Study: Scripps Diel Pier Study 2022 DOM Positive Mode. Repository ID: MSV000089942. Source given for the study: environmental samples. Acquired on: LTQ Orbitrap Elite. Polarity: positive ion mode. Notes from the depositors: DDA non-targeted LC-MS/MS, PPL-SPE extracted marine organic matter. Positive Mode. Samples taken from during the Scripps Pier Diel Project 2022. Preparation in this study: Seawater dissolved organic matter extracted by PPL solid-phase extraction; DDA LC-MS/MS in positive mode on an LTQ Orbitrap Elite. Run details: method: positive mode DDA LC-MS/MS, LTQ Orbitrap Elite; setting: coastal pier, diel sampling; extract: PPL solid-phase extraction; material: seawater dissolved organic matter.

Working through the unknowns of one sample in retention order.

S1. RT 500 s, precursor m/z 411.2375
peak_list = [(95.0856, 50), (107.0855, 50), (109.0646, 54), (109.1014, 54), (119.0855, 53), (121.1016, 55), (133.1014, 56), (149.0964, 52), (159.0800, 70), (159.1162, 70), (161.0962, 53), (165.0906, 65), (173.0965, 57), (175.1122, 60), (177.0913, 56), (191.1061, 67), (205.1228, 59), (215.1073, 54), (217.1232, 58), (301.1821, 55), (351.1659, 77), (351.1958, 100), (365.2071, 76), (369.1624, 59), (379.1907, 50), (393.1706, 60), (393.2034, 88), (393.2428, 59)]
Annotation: Ion formula probably C22H35O7+.

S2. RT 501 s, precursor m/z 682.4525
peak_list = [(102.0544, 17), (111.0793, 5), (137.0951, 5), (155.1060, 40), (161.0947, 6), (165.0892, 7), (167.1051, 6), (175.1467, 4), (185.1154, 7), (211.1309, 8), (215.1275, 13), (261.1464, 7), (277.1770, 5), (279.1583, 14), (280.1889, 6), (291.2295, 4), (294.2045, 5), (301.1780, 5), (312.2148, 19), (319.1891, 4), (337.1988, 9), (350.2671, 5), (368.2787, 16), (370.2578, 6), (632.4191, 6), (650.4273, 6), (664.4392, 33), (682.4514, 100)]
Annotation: Neutral losses: H2O to 664.4392. Low-mass fragments fit 155.1060 C9H15O2+, 137.0951 C9H13O+, 102.0544 C4H8NO2+. No formula scored well. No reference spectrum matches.

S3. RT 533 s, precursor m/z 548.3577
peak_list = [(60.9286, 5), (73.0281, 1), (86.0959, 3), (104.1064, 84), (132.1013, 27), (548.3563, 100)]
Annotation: Tentative formulas, best first: C31H50NO7+ 0.78. If C31H50NO7+: fragments: 132.1013 C6H14NO2+, 104.1064 C5H14NO+. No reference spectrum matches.

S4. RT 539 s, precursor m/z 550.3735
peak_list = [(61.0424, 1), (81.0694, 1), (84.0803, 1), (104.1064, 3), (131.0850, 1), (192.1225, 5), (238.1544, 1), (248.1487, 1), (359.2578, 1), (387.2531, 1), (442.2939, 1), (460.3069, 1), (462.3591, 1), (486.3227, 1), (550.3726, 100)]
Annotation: Ion formula probably C31H52NO7+.
Peak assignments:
81.0694 C6H9+
84.0803 C5H10N+
104.1064 C5H14NO+
131.0850 C10H11+
192.1225 C8H18NO4+
238.1544 C14H22O3+•
248.1487 C11H22NO5+
550.3726 precursor

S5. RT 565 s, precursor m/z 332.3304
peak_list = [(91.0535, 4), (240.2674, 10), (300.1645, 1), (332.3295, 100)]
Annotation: [M]+ of C23H42N; probably Benzyl-dimethyl-tetradecylammonium, CCCCCCCCCCCCCC[N+](C)(C)Cc1ccccc1 or a near isomer. Class: Benzene and substituted derivatives.
Peak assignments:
91.0535 C7H7+
240.2674 C16H34N+
332.3295 precursor
Possible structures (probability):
Benzyl-dimethyl-tetradecylammonium, CCCCCCCCCCCCCC[N+](C)(C)Cc1ccccc1 as [M]+: 49%
N-benzyl-14-methylpentadecan-1-amine, CC(C)CCCCCCCCCCCCCNCc1ccccc1 as [M+H]+: 10%
N-benzylhexadecan-1-amine, CCCCCCCCCCCCCCCCNCc1ccccc1 as [M+H]+: 5%
other: 36%

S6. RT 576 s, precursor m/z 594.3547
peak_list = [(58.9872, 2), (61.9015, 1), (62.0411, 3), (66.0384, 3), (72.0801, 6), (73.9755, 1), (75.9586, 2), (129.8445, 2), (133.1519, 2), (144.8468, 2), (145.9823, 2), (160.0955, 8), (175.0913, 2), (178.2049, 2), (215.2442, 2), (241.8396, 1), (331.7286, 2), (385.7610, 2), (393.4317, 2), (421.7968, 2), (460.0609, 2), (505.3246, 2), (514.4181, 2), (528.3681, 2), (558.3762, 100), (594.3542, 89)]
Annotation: Neutral losses: HCl to 558.3762. Low-mass fragments fit 72.0801 C4H10N+. No formula scored well. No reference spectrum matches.

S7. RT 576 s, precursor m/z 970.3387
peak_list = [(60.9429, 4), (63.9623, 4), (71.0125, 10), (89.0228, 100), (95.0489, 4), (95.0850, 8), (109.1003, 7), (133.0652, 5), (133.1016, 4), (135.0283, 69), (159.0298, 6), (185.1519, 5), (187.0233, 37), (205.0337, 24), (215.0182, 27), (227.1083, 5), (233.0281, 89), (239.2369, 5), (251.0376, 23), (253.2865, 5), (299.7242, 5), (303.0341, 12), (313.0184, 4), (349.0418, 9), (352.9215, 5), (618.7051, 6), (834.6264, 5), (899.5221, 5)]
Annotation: Ion formula probably C40H60NO26+.
Peak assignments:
71.0125 C3H3O2+
89.0228 C3H5O3+
95.0489 C6H7O+
95.0850 C7H11+
109.1003 C8H13+
133.0652 C9H9O+
135.0283 C4H7O5+
185.1519 C11H21O2+
187.0233 C7H7O6+
205.0337 C7H9O7+
215.0182 C8H7O7+
233.0281 C8H9O8+
303.0341 C11H11O10+
313.0184 C12H9O10+

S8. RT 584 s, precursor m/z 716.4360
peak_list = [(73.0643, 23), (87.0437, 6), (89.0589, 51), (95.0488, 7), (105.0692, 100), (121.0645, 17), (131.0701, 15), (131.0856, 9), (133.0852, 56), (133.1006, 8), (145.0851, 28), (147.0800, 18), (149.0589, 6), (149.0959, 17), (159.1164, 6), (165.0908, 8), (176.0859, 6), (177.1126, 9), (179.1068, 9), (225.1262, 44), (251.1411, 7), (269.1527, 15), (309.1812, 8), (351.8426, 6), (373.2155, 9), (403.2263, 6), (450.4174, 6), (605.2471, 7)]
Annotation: Ion formula probably C40H62NO10+.
Peak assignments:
73.0643 C4H9O+
87.0437 C4H7O2+
95.0488 C6H7O+
105.0692 C8H9+
121.0645 C8H9O+
131.0701 C6H11O3+
131.0856 C10H11+
133.1006 C10H13+
145.0851 C7H13O3+
147.0800 C10H11O+
149.0589 C9H9O2+
149.0959 C10H13O+
159.1164 C12H15+
165.0908 C10H13O2+
179.1068 C11H15O2+
225.1262 C16H17O+
251.1411 C18H19O+
269.1527 C18H21O2+
373.2155 C26H29O2+

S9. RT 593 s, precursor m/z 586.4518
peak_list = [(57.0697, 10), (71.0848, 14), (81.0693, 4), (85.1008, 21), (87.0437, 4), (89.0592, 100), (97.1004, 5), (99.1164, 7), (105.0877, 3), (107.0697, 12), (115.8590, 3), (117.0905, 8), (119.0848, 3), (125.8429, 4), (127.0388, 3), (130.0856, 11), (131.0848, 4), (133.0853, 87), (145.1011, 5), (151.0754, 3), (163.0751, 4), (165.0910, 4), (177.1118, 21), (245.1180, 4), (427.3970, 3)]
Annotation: Tentatively CCCCCCCCCCCOCCOCCOCCOCCOCCOCCOCCOCCOCCO or a related isomer (C29H60O10, [M+NH4]+). Class: Organooxygen compounds.
Peak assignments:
57.0697 C4H9+
71.0848 C5H11+
85.1008 C6H13+
89.0592 C4H9O2+
97.1004 C7H13+
99.1164 C7H15+
107.0697 C4H11O3+
117.0905 C6H13O2+
133.0853 C6H13O3+
145.1011 C11H13+
177.1118 C8H17O4+
Possible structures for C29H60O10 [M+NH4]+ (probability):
CCCCCCCCCCCOCCOCCOCCOCCOCCOCCOCCOCCOCCO: 51%
other: 49%

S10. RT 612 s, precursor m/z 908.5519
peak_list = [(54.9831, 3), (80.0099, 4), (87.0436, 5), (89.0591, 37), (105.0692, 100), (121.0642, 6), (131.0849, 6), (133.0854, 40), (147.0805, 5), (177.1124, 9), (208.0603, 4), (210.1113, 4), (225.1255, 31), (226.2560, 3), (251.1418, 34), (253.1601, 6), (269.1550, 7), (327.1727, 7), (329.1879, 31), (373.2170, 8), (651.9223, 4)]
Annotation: Low-mass fragments fit 133.0854 C6H13O3+, 131.0849 C10H11+, 121.0642 C8H9O+, 105.0692 C8H9+, 89.0591 C4H9O2+, 87.0436 C4H7O2+. Commonly read as 133.0854 (polyethylene glycol unit), 89.0591 (polyethylene glycol unit), though other structures fit. No formula scored well. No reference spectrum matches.

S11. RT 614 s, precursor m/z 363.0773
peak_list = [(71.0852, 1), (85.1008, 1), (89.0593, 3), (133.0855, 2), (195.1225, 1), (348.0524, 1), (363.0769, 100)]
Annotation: Low-mass fragments fit 133.0855 C6H13O3+, 89.0593 C4H9O2+, 85.1008 C6H13+, 71.0852 C5H11+. Commonly read as 133.0855 (polyethylene glycol unit), 89.0593 (polyethylene glycol unit), though other structures fit. Tentative formulas, best first: C11H15N4O10+ 0.23; C10H19O14+ 0.08. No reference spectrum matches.

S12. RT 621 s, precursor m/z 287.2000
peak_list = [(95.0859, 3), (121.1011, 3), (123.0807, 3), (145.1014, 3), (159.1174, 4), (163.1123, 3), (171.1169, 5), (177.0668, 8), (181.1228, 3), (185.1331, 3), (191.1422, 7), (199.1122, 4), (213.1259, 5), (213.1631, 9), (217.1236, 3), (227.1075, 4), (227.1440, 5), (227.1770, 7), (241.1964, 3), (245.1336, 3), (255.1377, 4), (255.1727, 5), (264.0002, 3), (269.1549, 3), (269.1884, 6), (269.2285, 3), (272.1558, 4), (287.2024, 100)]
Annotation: Ion formula C19H27O2+; adduct and structure open.

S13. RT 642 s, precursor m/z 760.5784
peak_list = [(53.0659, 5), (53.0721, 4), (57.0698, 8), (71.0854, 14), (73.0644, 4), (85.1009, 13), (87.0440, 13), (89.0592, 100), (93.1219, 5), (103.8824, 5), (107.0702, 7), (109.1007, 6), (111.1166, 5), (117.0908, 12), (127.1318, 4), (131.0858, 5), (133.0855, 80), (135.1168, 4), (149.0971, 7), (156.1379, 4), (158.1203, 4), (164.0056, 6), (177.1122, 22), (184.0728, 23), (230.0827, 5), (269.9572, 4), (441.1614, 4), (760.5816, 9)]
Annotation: Likely formula C38H78O13 ([M+NH4]+, ion C38H82NO13+). Class: Organooxygen compounds.
Peak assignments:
57.0698 C4H9+
71.0854 C5H11+
73.0644 C4H9O+
85.1009 C6H13+
87.0440 C4H7O2+
89.0592 C4H9O2+
107.0702 C4H11O3+
109.1007 C8H13+
111.1166 C8H15+
117.0908 C6H13O2+
131.0858 C10H11+
133.0855 C6H13O3+
135.1168 C10H15+
177.1122 C8H17O4+
184.0728 C9H12O4+•
760.5816 precursor
Possible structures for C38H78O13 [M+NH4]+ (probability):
CCCCCCCCCCCCCCOCCOCCOCCOCCOCCOCCOCCOCCOCCOCCOCCOCCO: 30%
other: 70%

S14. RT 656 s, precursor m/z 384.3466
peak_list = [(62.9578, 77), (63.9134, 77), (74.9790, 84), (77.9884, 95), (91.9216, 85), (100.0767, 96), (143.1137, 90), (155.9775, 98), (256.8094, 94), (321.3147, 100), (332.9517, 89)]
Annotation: Ion formula C23H46NO3+; adduct and structure open.

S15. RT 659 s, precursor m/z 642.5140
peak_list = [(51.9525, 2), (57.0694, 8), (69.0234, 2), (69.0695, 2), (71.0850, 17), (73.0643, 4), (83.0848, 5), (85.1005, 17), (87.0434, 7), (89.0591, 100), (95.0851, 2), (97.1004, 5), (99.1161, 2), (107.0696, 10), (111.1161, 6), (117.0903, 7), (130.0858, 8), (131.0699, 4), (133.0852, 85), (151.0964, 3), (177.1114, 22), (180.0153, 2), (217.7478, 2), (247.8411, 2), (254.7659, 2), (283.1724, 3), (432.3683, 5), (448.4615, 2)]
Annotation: Tentatively CCCCCCCCCCCCCCCOCCOCCOCCOCCOCCOCCOCCOCCOCCO or a related isomer (C33H68O10, [M+NH4]+). Class: Organooxygen compounds.
Peak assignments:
57.0694 C4H9+
71.0850 C5H11+
73.0643 C4H9O+
83.0848 C6H11+
85.1005 C6H13+
87.0434 C4H7O2+
89.0591 C4H9O2+
97.1004 C7H13+
107.0696 C4H11O3+
111.1161 C8H15+
117.0903 C6H13O2+
131.0699 C6H11O3+
133.0852 C6H13O3+
177.1114 C8H17O4+
Possible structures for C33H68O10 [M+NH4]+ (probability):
CCCCCCCCCCCCCCCOCCOCCOCCOCCOCCOCCOCCOCCOCCO: 57%
other: 43%

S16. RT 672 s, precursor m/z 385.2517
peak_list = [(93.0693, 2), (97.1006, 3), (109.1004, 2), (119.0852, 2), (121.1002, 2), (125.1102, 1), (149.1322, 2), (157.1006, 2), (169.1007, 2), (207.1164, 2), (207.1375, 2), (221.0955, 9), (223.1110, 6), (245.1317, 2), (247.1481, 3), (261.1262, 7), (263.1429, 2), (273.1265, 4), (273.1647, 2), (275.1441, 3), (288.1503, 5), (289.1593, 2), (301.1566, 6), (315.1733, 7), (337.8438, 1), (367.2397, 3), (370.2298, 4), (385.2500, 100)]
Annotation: Neutral losses: H2O to 367.2397. Tentative formulas, best first: C28H33O+ 0.72. If C28H33O+: peaks explained: 367.2397 C28H31+, 315.1733 C23H23O+, 301.1566 C22H21O+, 273.1265 C20H17O+, 261.1262 C19H17O+, 245.1317 C19H17+, 223.1110 C16H15O+, 221.0955 C16H13O+, 207.1164 C16H15+, 169.1007 C13H13+, 157.1006 C12H13+, 149.1322 C11H17+, 121.1002 C9H13+, 119.0852 C9H11+, 109.1004 C8H13+, 97.1006 C7H13+, 93.0693 C7H9+. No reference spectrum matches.

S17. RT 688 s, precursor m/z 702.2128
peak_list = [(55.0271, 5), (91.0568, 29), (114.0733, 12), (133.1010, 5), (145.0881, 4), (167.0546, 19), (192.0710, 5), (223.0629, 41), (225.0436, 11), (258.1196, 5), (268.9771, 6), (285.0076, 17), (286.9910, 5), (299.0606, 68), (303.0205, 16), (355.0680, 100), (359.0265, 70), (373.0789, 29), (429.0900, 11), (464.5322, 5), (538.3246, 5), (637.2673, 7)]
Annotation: Likely siloxane background ion.

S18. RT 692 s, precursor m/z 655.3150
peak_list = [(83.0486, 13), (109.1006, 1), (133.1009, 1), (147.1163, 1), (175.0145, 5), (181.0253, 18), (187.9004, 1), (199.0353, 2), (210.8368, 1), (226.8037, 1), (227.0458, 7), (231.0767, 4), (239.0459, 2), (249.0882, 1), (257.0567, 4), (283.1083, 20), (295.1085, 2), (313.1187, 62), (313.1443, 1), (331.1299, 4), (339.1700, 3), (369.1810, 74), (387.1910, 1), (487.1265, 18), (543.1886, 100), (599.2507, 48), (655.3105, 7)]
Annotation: Neutral losses: C4H8 to 599.2507. Low-mass fragments fit 83.0486 C5H7O+. Tentative formulas, best first: C33H53O9P2+ 0.24. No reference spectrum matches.

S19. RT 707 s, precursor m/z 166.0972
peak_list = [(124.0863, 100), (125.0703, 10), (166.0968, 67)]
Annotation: Likely formula C8H11N3O ([M+H]+, ion C8H12N3O+).
Peak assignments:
124.0863 C6H10N3+
125.0703 C6H9N2O+
166.0968 precursor
